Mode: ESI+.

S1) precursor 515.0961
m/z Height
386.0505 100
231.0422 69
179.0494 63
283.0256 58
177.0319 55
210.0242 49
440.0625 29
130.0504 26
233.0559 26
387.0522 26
Precursor loses C2H5NO2 to 440.0625, C5H7NO3 to 386.0505. By mass alone: 130.0504 C5H8NO3+. Retention time: 7.5 min.

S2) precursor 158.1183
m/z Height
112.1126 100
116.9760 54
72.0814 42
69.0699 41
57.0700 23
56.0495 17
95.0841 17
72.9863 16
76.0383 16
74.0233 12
C8H16NO2+; most likely C8H15NO2 as [M+H]+. No structure assigned. Class: Carboxylic acids and derivatives. Retention time: 7.5 min.
Annotated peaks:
- 56.0495 = C3H6N+
- 57.0700 = C4H9+
- 69.0699 = C5H9+
- 72.0814 = C4H10N+
- 74.0233 = C2H4NO2+
- 76.0383 = C2H6NO2+
- 112.1126 = C7H14N+

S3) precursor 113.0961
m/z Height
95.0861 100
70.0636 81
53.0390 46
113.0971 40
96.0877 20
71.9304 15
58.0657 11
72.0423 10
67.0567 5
Precursor loses H2O to 95.0861. By mass alone: 95.0861 C7H11+, 58.0657 C3H8N+, 53.0390 C4H5+. Retention time: 8.1 min.

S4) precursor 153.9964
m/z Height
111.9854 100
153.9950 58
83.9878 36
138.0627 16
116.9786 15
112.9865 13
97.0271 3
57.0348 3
Likely inorganic or metal-containing ion. Retention time: 8.2 min.

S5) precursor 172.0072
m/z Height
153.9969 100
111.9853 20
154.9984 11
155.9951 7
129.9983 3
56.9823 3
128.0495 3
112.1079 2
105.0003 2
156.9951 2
C6H6NO3S+; most likely C6H5NO3S as [M+H]+. No structure assigned. Class: Azoles. Retention time: 8.2 min.
Candidates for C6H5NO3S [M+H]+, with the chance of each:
- 2-acetyl-1,3-thiazole-4-carboxylic acid, CC(=O)c1nc(C(=O)O)cs1: 0.43
- not listed: 0.57
Annotated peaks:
- 111.9853 = C4H2NOS+
- 153.9969 = C6H4NO2S+

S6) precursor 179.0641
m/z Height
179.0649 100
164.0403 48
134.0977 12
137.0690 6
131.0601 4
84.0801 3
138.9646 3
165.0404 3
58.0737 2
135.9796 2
Best ion formula, uncertain: C9H11N2S+. Retention time: 8.5 min.
Annotated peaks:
- 131.0601 = C8H7N2+
- 164.0403 = C8H8N2S+•
- 179.0649 = C9H11N2S+ precursor

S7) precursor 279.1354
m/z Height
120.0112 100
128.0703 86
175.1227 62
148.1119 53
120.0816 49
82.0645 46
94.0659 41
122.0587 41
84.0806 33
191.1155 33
By mass alone: 148.1119 C10H14N+, 120.0816 C8H10N+, 94.0659 C6H8N+, 84.0806 C5H10N+, 82.0645 C5H8N+. Commonly read as 120.0816 (phenylalanine immonium), 84.0806 (lysine or pipecolate immonium), though other structures fit. Retention time: 8.8 min.

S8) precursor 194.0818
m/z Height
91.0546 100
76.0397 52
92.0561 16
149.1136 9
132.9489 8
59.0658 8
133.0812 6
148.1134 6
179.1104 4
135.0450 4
Likely Phenylacetylglycine, O=C(O)CNC(=O)Cc1ccccc1 (C10H11NO3, [M+H]+). Retention time: 8.9 min.
Candidates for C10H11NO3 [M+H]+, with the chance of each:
- Phenylacetylglycine, O=C(O)CNC(=O)Cc1ccccc1: 0.90
- not listed: 0.10
Annotated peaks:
- 76.0397 = C2H6NO2+
- 91.0546 = C7H7+ benzyl/tropylium

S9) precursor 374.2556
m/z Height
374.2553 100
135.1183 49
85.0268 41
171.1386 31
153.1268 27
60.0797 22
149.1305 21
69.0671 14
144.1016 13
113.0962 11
By mass alone: 171.1386 C10H19O2+, 60.0797 C3H10N+. Retention time: 10.8 min.

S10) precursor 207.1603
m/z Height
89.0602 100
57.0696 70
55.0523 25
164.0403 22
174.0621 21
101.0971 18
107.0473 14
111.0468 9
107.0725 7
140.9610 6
Likely Triethylene glycol monobutyl ether, CCCCOCCOCCOCCO (C10H22O4, [M+H]+). A better scan would help confirm this. Retention time: 10.9 min.
Candidates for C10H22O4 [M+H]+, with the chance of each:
- Triethylene glycol monobutyl ether, CCCCOCCOCCOCCO: 0.71
- not listed: 0.29
Annotated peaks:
- 57.0696 = C4H9+ (piece *CCCC)
- 89.0602 = C4H9O2+ (piece *CCOCCO)
- 101.0971 = C6H13O+ (piece *CCOCCCC)

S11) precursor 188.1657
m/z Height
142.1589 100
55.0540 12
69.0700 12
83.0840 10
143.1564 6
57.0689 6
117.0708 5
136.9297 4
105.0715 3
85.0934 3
C10H22NO2+; most likely C10H21NO2 as [M+H]+. No structure assigned. A better scan would help confirm this. Retention time: 11.0 min.
Candidates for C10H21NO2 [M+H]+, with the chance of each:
- 2-Aminodecanoic acid, CCCCCCCCC(N)C(=O)O: 0.42
- not listed: 0.58
Annotated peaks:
- 55.0540 = C4H7+
- 57.0689 = C4H9+
- 69.0700 = C5H9+
- 142.1589 = C9H20N+

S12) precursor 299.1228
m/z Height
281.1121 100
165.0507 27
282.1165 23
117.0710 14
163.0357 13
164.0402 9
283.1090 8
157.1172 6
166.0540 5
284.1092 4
Precursor loses H2O to 281.1121. By mass alone: 117.0710 C9H9+. Formula candidates: C11H20N2NaO6+ (55% of fragment height). Retention time: 11.4 min.

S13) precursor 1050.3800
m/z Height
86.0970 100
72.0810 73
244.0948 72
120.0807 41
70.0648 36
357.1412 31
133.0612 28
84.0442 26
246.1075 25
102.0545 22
By mass alone: 120.0807 C8H10N+, 102.0545 C4H8NO2+, 86.0970 C5H12N+, 84.0442 C4H6NO+, 72.0810 C4H10N+, 70.0648 C4H8N+. Commonly read as 120.0807 (phenylalanine immonium), 86.0970 (leucine or isoleucine immonium), 84.0442 (glutamate or glutamine fragment), though other structures fit. Retention time: 12.8 min.

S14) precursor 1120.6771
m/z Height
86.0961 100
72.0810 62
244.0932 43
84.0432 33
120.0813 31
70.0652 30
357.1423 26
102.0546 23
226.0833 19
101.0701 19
By mass alone: 120.0813 C8H10N+, 102.0546 C4H8NO2+, 101.0701 C4H9N2O+, 86.0961 C5H12N+, 72.0810 C4H10N+, 70.0652 C4H8N+. Commonly read as 120.0813 (phenylalanine immonium), 86.0961 (leucine or isoleucine immonium), 70.0652 (proline immonium), though other structures fit. Retention time: 13.1 min.

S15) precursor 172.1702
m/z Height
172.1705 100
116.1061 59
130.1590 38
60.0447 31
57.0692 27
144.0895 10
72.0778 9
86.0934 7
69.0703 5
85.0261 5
Tentatively N,N-Dibutylacetamide, CCCCN(CCCC)C(C)=O (C10H21NO, [M+H]+). Retention time: 14.1 min.
Candidates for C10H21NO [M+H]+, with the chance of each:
- N,N-Dibutylacetamide, CCCCN(CCCC)C(C)=O: 0.69
- not listed: 0.31
Annotated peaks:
- 57.0692 = C4H9+
- 60.0447 = C2H6NO+
- 69.0703 = C5H9+
- 116.1061 = C6H14NO+
- 130.1590 = C8H20N+
- 172.1705 = C10H22NO+ precursor

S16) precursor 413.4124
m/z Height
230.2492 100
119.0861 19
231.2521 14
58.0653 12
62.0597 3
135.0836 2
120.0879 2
By mass alone: 119.0861 C9H11+, 58.0653 C3H8N+. Formula candidates: C25H53N2O2+ (54% of fragment height). Retention time: 14.2 min.

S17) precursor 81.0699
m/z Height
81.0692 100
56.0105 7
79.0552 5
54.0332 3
The ion is C6H9+. A better scan would help confirm this. Retention time: 14.5 min.

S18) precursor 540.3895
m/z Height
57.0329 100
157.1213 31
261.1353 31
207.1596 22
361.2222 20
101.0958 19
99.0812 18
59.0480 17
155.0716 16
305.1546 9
By mass alone: 99.0812 C6H11O+, 59.0480 C3H7O+, 57.0329 C3H5O+. Retention time: 14.9 min.

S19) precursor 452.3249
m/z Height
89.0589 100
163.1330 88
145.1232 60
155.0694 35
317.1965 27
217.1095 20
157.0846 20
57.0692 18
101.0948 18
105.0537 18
[M+NH4]+ of C22H42O8; probably Bis[2-(2-butoxyethoxy)ethyl] hexandioate, CCCCOCCOCCOC(=O)CCCCC(=O)OCCOCCOCCCC or a near isomer. Retention time: 15.0 min.
Candidates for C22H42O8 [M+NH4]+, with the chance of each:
- Bis[2-(2-butoxyethoxy)ethyl] hexandioate, CCCCOCCOCCOC(=O)CCCCC(=O)OCCOCCOCCCC: 0.46
- bis[2-(2-butoxyethoxy)ethyl] 2-propylpropanedioate, CCCCOCCOCCOC(=O)C(CCC)C(=O)OCCOCCOCCCC: 0.03
- not listed: 0.51
Annotated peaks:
- 57.0692 = C4H9+
- 89.0589 = C4H9O2+
- 105.0537 = C4H9O3+
- 145.1232 = C8H17O2+
- 155.0694 = C8H11O3+
- 163.1330 = C8H19O3+
- 217.1095 = C13H15NO2+•

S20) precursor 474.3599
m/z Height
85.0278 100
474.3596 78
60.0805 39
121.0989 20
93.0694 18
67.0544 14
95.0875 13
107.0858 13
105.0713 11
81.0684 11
By mass alone: 107.0858 C8H11+, 93.0694 C7H9+, 85.0278 C4H5O2+, 67.0544 C5H7+, 60.0805 C3H10N+. Commonly read as 85.0278 (the acylcarnitine marker), though other structures fit. Retention time: 15.1 min.

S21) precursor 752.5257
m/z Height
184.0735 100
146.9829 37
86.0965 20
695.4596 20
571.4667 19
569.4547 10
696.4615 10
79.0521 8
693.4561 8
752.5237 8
Probably PC 34:5, C42H74NO8P, as [M+H]+. Retention time: 16.1 min.
Annotated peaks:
- 86.0965 = C5H12N+
- 184.0735 = C5H15NO4P+
- 696.4615 = C38H67NO8P+
- 752.5237 = C42H75NO8P+ precursor

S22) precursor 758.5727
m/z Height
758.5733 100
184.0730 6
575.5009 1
Probably PC 34:2, C42H80NO8P, as [M+H]+. A better scan would help confirm this. Retention time: 16.3 min.
Annotated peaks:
- 184.0730 = C5H15NO4P+
- 575.5009 = C37H67O4+
- 758.5733 = C42H81NO8P+ precursor

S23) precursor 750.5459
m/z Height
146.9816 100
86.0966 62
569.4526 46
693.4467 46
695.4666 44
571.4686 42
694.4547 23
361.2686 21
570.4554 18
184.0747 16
Best ion formula, uncertain: C43H77NO7P+. Retention time: 16.5 min.

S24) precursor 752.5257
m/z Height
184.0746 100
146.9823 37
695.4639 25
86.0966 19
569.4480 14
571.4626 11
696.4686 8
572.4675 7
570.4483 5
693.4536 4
Probably PC 34:5, C42H74NO8P, as [M+H]+. Retention time: 16.7 min.
Annotated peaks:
- 86.0966 = C5H12N+
- 572.4675 = C36H62NO4+
- 693.4536 = C39H66O8P+
- 695.4639 = C39H68O8P+

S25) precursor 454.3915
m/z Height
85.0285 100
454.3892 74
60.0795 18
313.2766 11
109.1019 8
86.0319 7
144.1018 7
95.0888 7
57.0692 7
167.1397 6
The ion is C27H52NO4+. A better scan would help confirm this. Retention time: 16.9 min.
Annotated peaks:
- 57.0692 = C4H9+
- 85.0285 = C4H5O2+
- 109.1019 = C8H13+
- 144.1018 = C7H14NO2+
- 454.3892 = C27H52NO4+ precursor

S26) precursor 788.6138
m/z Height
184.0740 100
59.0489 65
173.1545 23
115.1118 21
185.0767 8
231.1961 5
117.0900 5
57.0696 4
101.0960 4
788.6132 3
By mass alone: 173.1545 C10H21O2+, 59.0489 C3H7O+. Retention time: 17.0 min.

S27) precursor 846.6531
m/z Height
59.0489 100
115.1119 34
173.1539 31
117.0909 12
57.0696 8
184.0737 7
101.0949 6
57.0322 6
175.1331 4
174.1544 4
By mass alone: 59.0489 C3H7O+, 57.0696 C4H9+. Retention time: 17.5 min.

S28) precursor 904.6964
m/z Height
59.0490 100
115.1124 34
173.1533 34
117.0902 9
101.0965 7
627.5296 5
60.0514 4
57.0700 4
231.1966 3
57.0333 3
Best ion formula, uncertain: C46H98NO15+. Retention time: 18.2 min.
Candidates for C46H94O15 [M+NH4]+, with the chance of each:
- CCCCOCC(C)OCC(C)OCC(C)OCC(C)OCC(C)OCC(C)OCC(C)OCC(C)OCC(C)OCC(C)OCC(C)OCC(C)OCC(C)OCC(C)O: 0.30
- CCCCOC(C)COC(C)COC(C)COC(C)COC(C)COC(C)COC(C)COC(C)COC(C)COC(C)COC(C)COC(C)COC(C)COC(C)CO: 0.16
- not listed: 0.54
Annotated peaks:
- 59.0490 = C3H7O+
- 101.0965 = C6H13O+
- 115.1124 = C7H15O+
- 117.0902 = C6H13O2+
- 173.1533 = C10H21O2+

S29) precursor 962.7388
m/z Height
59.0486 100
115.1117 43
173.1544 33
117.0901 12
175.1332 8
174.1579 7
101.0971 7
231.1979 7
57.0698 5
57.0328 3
By mass alone: 173.1544 C10H21O2+, 101.0971 C6H13O+, 59.0486 C3H7O+, 57.0698 C4H9+. Retention time: 18.9 min.

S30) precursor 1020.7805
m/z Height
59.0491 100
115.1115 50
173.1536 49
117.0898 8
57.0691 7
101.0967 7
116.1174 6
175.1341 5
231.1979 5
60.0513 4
By mass alone: 101.0967 C6H13O+, 59.0491 C3H7O+, 57.0691 C4H9+. Retention time: 19.8 min.

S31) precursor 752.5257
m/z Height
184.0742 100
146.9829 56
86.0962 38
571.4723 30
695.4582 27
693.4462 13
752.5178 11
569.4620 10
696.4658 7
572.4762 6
Probably PC 34:5, C42H74NO8P, as [M+H]+. A better scan would help confirm this. Retention time: 20.1 min.
Annotated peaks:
- 86.0962 = C5H12N+
- 184.0742 = C5H15NO4P+
- 571.4723 = C37H63O4+
- 693.4462 = C39H66O8P+
- 752.5178 = C42H75NO8P+ precursor

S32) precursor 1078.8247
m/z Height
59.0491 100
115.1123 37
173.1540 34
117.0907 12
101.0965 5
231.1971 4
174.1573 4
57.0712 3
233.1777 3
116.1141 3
By mass alone: 115.1123 C7H15O+, 59.0491 C3H7O+. Retention time: 20.9 min.

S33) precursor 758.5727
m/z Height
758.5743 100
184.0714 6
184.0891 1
The ion is C42H81NO8P+. A better scan would help confirm this. Retention time: 22.9 min.

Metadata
Organism or sample type: Homo sapiens
Acquired on: 6545 Q-TOF LC/MS
Sample: strain: A549; material: lung cancer cell lysate
Title: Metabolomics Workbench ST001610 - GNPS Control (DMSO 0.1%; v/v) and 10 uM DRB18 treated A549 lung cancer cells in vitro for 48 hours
